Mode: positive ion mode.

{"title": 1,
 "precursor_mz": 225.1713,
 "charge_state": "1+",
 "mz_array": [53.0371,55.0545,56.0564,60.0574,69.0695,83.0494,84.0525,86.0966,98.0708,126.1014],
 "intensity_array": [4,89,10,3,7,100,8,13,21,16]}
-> By mass alone: 86.0966 C5H12N+. Formula candidates: C11H21N4O+ (score 0.15, explains 75%). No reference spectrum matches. RT = 55 s

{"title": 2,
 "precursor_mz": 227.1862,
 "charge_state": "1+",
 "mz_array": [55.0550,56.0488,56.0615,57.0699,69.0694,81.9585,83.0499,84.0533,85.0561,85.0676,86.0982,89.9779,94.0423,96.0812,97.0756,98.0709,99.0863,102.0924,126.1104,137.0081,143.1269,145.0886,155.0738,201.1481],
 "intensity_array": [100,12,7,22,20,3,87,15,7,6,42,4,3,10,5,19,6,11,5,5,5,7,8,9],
 "ann": ["C4H7+","C3H6N+","","C4H9+","C5H9+","","C5H7O+","","","","","","","C6H10N+","C5H9N2+","C4H8N3+","","C5H12NO+","","","","","",""]}
-> C11H23N4O+; most likely C11H22N4O as [M+H]+. No structure assigned. This scan alone may not settle the call. RT = 56 s

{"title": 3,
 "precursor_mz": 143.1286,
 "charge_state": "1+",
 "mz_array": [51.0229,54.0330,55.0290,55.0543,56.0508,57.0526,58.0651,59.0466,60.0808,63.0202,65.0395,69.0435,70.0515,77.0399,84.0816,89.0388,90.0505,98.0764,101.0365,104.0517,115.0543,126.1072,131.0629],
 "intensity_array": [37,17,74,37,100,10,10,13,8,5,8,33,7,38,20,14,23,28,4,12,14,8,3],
 "ann": ["C4H3+ (loss of C2H12N4)","C3H4N+ (loss of C3H11N3)","C2H3N2+ (loss of C4H12N2)","C4H7+ (loss of C2H8N4)","C3H6N+ (loss of C3H9N3)","","C3H8N+ (loss of C3H7N3)","","C3H10N+ (loss of C3H5N3)","","","C3H5N2+ (loss of C3H10N2)","","","C5H10N+ (loss of CH5N3)","","","","","","","",""]}
-> C6H15N4+; most likely C6H14N4 as [M+H]+. No structure assigned. RT = 51 s.
Possible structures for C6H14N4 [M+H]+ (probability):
12% preguanitoxin, CN(C)CC1CN=C(N)N1
4% N-(aminodiazenyl)-4-methylpent-1-en-1-amine, CC(C)CC=CNN=NN
84% none of these

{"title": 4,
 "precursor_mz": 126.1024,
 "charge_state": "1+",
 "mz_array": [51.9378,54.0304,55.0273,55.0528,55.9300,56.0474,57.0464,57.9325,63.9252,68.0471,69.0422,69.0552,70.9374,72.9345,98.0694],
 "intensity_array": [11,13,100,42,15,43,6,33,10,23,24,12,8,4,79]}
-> Composition C6H12N3+; not identified further. This scan alone may not settle the call. Much of the strong signal is not assigned to this ion. RT = 52 s

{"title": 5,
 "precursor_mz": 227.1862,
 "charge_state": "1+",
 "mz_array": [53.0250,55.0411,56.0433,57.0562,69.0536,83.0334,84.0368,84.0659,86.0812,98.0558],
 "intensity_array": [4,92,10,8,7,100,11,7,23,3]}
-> Composition C11H23N4O+; not identified further. This scan alone may not settle the call. Much of the strong signal is not assigned to this ion. RT = 53 s

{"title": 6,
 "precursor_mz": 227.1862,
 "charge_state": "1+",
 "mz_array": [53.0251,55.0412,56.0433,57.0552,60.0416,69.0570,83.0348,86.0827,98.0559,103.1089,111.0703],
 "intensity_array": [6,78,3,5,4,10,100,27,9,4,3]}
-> C11H23N4O+; most likely C11H22N4O as [M+H]+. No structure assigned. This scan alone may not settle the call. RT = 55 s

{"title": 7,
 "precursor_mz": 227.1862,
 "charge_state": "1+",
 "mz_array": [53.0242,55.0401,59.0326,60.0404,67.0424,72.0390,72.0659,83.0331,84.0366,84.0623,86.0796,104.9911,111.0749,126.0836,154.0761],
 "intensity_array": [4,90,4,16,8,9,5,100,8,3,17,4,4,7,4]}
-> Composition C11H23N4O+; not identified further. This scan alone may not settle the call. Much of the strong signal is not assigned to this ion. RT = 54 s

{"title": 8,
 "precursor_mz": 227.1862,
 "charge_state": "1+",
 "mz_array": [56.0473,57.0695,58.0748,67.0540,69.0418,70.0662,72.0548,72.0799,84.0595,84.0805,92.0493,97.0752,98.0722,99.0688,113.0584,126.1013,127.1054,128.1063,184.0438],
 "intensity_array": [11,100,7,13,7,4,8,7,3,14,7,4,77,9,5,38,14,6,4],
 "ann": ["","C4H9+","","C5H7+","","C4H8N+","","C4H10N+","","C5H10N+","C6H6N+","","C4H8N3+","","","C6H12N3+","","",""]}
-> C11H23N4O+; most likely C11H22N4O as [M+H]+. No structure assigned. This scan alone may not settle the call. RT = 47 s

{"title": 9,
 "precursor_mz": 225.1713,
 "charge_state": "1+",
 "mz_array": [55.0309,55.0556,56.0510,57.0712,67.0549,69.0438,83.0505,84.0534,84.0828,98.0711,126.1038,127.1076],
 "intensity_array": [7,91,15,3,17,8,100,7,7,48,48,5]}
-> By mass alone: 69.0438 C3H5N2+. Formula candidates: C11H21N4O+ (score 0.13, explains 73%). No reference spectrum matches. RT = 51 s

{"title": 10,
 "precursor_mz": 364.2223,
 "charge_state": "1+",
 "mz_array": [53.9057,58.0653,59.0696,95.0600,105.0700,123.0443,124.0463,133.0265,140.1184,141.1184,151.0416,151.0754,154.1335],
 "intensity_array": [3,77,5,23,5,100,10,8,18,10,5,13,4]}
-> By mass alone: 105.0700 C8H9+, 58.0653 C3H8N+. Formula candidates: C19H30N3O4+ (score 0.27, explains 83%). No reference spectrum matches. RT = 43 s

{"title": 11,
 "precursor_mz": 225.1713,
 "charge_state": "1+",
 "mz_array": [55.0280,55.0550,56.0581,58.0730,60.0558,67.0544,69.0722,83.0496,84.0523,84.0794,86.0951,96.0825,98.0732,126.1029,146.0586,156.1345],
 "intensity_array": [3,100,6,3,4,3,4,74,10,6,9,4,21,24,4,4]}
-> By mass alone: 86.0951 C5H12N+, 84.0794 C5H10N+. Formula candidates: C11H21N4O+ (score 0.14, explains 75%). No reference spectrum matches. RT = 56 s

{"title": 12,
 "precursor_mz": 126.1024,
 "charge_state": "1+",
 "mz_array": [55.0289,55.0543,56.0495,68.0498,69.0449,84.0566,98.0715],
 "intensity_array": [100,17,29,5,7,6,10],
 "ann": ["C2H3N2+ (loss of C4H9N)","C4H7+ (loss of C2H5N3)","C3H6N+ (loss of C3H6N2)","C4H6N+ (loss of C2H6N2)","C3H5N2+ (loss of C3H7N)","C3H6N3+ (loss of C3H6)","C4H8N3+ (loss of C2H4)"]}
-> C6H12N3+; most likely C6H11N3 as [M+H]+. No structure assigned. This scan alone may not settle the call. RT = 51 s.
Possible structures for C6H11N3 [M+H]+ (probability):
15% 1,2,3,5,6,7-hexahydroimidazo[1,2-a]pyrimidine, C1CN=C2NCCN2C1
4% 1,4-diazepane-1-carbonitrile, N#CN1CCCNCC1
81% none of these

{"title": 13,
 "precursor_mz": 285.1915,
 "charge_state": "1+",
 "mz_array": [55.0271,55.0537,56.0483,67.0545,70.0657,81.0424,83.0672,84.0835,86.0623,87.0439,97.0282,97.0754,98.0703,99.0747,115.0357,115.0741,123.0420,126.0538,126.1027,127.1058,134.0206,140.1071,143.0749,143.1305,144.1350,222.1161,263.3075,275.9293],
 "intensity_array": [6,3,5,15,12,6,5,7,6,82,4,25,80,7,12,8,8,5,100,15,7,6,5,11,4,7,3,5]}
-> By mass alone: 70.0657 C4H8N+, 67.0545 C5H7+. Formula candidates: C13H25N4O3+ (score 0.09, explains 65%). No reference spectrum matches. RT = 55 s

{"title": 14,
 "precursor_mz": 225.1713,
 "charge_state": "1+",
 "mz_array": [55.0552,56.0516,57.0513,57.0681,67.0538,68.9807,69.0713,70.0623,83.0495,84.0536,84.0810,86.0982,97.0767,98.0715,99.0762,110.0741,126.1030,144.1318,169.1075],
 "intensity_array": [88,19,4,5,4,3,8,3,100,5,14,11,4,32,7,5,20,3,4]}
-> By mass alone: 84.0810 C5H10N+. Formula candidates: C11H21N4O+ (score 0.13, explains 64%). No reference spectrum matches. RT = 56 s

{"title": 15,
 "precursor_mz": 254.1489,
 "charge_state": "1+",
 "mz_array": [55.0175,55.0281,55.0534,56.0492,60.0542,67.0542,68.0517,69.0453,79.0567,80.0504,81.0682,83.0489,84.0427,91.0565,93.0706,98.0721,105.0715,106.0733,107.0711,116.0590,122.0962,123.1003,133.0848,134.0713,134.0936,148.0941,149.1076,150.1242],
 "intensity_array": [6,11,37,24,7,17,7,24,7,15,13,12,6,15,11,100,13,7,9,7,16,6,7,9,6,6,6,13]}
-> By mass alone: 122.0962 C8H12N+, 93.0706 C7H9+, 80.0504 C5H6N+, 69.0453 C3H5N2+, 67.0542 C5H7+, 56.0492 C3H6N+, 55.0534 C4H7+, 55.0281 C2H3N2+, 55.0175 C3H3O+. Formula candidates: C12H20N3O3+ (score 0.40, explains 79%). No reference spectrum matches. RT = 58 s

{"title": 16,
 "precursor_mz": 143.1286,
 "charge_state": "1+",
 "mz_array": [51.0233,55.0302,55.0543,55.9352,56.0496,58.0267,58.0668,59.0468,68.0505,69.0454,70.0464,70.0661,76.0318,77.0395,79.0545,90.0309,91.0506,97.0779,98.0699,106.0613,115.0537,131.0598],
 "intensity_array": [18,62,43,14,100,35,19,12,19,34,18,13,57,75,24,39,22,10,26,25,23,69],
 "ann": ["C4H3+ (loss of C2H12N4)","C2H3N2+ (loss of C4H12N2)","C4H7+ (loss of C2H8N4)","","C3H6N+ (loss of C3H9N3)","","","","C4H6N+ (loss of C2H9N3)","C3H5N2+ (loss of C3H10N2)","","C4H8N+ (loss of C2H7N3)","","","","","","","C4H8N3+ (loss of C2H7N)","","",""]}
-> Tentative composition C6H15N4+. RT = 51 s

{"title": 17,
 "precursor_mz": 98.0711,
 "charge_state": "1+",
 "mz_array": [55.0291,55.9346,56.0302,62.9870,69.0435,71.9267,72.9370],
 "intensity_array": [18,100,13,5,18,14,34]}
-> C4H8N3+; most likely C4H7N3 as [M+H]+. No structure assigned. Much of the strong signal is not assigned to this ion. RT = 42 s

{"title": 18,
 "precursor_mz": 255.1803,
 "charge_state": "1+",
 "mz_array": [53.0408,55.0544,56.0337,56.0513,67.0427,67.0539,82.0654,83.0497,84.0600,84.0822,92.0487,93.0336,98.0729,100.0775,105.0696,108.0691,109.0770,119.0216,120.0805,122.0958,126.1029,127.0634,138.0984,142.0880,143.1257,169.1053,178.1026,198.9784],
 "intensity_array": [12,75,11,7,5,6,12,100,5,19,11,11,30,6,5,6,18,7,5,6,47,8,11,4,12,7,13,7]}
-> By mass alone: 109.0770 C6H9N2+, 84.0822 C5H10N+, 82.0654 C5H8N+, 55.0544 C4H7+. Often a marker: 84.0822 (lysine or pipecolate immonium); isomers are possible. Formula candidates: C12H23N4O2+ (score 0.21, explains 66%). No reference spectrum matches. RT = 47 s

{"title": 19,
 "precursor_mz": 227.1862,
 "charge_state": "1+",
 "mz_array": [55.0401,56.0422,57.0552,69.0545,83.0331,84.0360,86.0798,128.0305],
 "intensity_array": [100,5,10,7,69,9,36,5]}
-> Composition C11H23N4O+; not identified further. This scan alone may not settle the call. Much of the strong signal is not assigned to this ion. RT = 54 s

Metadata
Source given for the study: Marine sponges, algae and tunicates
Study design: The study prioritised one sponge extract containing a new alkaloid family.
This injection: material: marine sponge n-BuOH extract; method: UPLC-QTOF MS/MS, Agilent 6545; extract: n-BuOH partition of EtOH extract
Data set: Marine Specimens Lab
